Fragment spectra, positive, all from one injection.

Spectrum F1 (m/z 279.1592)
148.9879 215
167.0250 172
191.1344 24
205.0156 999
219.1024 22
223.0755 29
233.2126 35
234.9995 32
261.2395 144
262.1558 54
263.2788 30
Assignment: Composition C16H23O4+; not identified further. A better scan would help confirm this. Much of the strong signal is not assigned to this ion. Eluted at 5322 s.

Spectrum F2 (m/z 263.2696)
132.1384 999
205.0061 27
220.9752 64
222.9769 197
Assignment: Tentative composition C14H35N2O2+. Estimated probability 0.81. Eluted at 5329 s.

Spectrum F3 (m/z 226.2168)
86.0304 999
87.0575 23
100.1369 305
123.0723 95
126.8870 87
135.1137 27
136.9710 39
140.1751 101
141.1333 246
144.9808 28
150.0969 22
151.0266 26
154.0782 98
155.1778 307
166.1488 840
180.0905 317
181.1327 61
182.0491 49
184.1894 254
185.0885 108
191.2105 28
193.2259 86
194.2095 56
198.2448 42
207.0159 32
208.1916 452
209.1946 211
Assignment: Tentative composition C14H28NO+. A better scan would help confirm this. Much of the strong signal is not assigned to this ion. Eluted at 5310 s.

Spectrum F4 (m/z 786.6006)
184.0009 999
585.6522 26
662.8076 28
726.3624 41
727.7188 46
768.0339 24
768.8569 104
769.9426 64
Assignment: Tentative composition C44H85NO8P+. Estimated probability 0.75. Eluted at 5326 s.

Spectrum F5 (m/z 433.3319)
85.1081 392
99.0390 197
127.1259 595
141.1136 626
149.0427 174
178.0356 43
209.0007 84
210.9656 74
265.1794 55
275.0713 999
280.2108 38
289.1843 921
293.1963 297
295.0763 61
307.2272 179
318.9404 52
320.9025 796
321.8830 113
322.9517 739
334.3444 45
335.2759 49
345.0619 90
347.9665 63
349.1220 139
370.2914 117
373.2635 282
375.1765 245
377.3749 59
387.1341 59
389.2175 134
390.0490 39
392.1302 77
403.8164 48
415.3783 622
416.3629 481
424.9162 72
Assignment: Tentative composition C27H45O4+. A better scan would help confirm this. Much of the strong signal is not assigned to this ion. Eluted at 5344 s.

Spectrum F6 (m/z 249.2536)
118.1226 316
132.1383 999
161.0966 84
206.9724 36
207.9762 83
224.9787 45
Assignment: Fragments with one fitting formula: 132.1383 C7H18NO+, 118.1226 C6H16NO+. No formula scored well. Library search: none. Eluted at 5305 s.

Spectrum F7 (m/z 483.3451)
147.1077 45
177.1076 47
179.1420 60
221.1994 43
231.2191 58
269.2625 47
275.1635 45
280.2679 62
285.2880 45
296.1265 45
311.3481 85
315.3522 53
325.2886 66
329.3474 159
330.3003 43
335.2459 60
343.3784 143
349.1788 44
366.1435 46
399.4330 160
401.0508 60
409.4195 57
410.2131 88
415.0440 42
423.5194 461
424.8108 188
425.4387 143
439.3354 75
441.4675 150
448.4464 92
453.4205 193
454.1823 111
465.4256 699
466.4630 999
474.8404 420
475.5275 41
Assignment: Tentative composition C29H48NaO4+. This ion alone may not settle the call. Eluted at 5343 s.

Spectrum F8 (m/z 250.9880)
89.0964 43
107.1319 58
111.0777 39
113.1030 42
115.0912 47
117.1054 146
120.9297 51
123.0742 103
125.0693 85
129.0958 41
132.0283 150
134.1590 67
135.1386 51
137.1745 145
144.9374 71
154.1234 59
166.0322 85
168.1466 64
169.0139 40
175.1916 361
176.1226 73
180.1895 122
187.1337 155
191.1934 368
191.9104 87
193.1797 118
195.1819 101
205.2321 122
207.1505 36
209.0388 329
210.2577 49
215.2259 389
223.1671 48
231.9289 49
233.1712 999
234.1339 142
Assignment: Likely inorganic or metal-containing ion. A better scan would help confirm this. Estimated probability 0.78. Eluted at 5332 s.

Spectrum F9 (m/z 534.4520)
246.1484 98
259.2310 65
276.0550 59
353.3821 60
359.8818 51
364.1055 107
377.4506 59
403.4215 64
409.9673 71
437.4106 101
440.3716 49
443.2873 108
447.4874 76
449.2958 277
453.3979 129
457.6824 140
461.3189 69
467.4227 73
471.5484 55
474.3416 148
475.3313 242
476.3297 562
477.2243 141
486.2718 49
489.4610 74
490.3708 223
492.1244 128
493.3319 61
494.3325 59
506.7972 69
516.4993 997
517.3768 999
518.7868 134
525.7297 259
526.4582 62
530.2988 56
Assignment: Tentative composition C33H60NO4+. A better scan would help confirm this. Eluted at 5346 s.

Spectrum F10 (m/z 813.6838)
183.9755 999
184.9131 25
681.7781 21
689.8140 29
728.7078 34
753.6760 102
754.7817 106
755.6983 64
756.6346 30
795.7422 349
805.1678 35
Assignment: Tentative composition C47H94N2O6P+. Eluted at 5352 s.

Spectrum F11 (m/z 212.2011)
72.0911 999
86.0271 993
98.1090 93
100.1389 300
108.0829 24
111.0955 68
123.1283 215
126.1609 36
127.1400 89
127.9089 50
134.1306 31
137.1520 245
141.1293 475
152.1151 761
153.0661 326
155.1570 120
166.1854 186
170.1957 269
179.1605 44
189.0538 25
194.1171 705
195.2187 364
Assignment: Tentative composition C13H26NO+. A better scan would help confirm this. Much of the strong signal is not assigned to this ion. Eluted at 5312 s.

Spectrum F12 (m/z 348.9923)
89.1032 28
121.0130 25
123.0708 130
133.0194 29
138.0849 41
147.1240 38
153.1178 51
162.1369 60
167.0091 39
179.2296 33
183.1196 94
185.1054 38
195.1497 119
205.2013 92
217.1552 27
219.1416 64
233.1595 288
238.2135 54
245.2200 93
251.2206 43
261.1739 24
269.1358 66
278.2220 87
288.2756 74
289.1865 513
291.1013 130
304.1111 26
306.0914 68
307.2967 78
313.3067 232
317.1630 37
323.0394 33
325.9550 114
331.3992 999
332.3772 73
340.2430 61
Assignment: Tentative composition C8H10KN2O11+. A better scan would help confirm this. Much of the strong signal is not assigned to this ion. Eluted at 5315 s.

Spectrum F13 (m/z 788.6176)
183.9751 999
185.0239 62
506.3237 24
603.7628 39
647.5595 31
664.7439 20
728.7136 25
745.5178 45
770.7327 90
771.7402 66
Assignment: Tentative composition C44H87NO8P+. A better scan would help confirm this. Eluted at 5323 s.

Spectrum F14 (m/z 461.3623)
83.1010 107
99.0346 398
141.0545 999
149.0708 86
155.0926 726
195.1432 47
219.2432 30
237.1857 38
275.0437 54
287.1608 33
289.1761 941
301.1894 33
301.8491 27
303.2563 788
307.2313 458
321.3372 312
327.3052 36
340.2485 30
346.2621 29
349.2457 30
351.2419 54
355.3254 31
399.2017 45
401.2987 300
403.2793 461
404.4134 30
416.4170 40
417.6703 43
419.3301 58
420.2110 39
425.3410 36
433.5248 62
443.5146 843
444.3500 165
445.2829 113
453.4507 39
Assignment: Composition C29H49O4+; not identified further. A better scan would help confirm this. Much of the strong signal is not assigned to this ion. Eluted at 5340 s.

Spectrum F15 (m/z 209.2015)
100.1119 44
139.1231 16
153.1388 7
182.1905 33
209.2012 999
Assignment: Mass differences fit HCN to 182.1905, C4H8 to 153.1388. Likely formula C13H24N2 ([M+H]+, ion C13H25N2+). Estimated probability 0.82. Eluted at 5312 s.

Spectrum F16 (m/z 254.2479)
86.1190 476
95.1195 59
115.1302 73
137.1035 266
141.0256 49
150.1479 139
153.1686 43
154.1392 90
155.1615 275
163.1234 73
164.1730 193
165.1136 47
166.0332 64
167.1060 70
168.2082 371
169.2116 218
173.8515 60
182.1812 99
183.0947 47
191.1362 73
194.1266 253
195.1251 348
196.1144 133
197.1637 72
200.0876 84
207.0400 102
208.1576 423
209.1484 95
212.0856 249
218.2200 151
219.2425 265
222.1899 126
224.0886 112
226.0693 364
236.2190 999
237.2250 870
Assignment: Tentative composition C16H32NO+. Much of the strong signal is not assigned to this ion. Eluted at 5299 s.

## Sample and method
Organism: Homo sapiens
MS platform: LTQ Orbitrap Velos
Preparation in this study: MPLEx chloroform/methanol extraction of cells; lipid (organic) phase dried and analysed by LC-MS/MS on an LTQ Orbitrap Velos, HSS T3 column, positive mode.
Material: primary lung fibroblasts
Treatment: mock infection (no virus)
Method: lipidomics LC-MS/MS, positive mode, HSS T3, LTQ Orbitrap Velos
Time: 48 h
Title: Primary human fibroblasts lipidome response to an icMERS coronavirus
